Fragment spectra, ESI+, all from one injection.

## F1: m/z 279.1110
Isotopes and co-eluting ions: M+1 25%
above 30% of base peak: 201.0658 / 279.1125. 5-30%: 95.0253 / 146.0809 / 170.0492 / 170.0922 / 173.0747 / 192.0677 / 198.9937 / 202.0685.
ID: Formula candidates: C9H19N4O4S+ (score 0.12, explains 86%). Losses from the precursor: C6H6 to 201.0658. Observed at 7.2 min. CE 15.

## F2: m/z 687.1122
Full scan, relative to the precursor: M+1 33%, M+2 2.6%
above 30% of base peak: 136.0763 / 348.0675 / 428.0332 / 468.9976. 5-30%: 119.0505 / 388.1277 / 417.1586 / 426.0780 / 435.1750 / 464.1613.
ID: Unassigned. Observed at 5.3 min. CE 15.

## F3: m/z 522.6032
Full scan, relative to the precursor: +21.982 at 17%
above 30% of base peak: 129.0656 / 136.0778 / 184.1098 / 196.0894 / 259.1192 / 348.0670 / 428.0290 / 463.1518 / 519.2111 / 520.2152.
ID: Reads as multiply charged ion. Another ion of the same compound would help confirm this. Estimated probability 0.90. Observed at 5.0 min. CE 15.

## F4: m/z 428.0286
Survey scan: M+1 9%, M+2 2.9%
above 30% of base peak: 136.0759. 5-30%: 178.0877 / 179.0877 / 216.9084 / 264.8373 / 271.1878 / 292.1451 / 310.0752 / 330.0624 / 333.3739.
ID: Formula candidates: C11H19NNaO11S2+ (score 0.35, explains 66%); C13H18NO11S2+ (score 0.20, explains 66%). Observed at 5.0 min. CE 15.

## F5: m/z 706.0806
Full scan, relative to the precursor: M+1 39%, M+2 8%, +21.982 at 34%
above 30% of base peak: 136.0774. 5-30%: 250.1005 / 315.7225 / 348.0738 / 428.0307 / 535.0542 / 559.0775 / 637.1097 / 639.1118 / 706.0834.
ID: Reads as multiply charged ion. Another ion of the same compound would help confirm this. Estimated probability 0.90. Observed at 5.0 min. CE 15.

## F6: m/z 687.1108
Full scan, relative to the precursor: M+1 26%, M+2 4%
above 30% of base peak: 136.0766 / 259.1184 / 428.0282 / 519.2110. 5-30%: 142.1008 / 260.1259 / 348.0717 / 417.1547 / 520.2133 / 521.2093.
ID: Reads as multiply charged ion. Another ion of the same compound would help confirm this. Estimated probability 0.90. Observed at 5.0 min. CE 15.

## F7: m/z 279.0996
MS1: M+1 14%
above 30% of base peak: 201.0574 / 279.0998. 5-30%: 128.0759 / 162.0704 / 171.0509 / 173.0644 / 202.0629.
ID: Formula candidates: C10H19N2O5S+ (score 0.08, explains 86%). Observed at 5.9 min. CE 15.

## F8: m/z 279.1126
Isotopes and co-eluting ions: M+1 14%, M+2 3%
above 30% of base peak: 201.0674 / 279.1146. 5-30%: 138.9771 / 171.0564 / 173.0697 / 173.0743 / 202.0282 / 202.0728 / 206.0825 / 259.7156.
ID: Formula candidates: C17H15N2O2+ (score 0.74, explains 67%); C14H16FN2O3+ (score 0.18, explains 82%). If right, neutral C17H14N2O2, [M+H]+. Assuming C17H15N2O2+: fragments: 173.0697 C10H9N2O+, 171.0564 C10H7N2O+. Losses from the precursor: C6H6 to 201.0674. Observed at 6.5 min. CE 15.

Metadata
MS platform: Waters SYNAPT G2-S
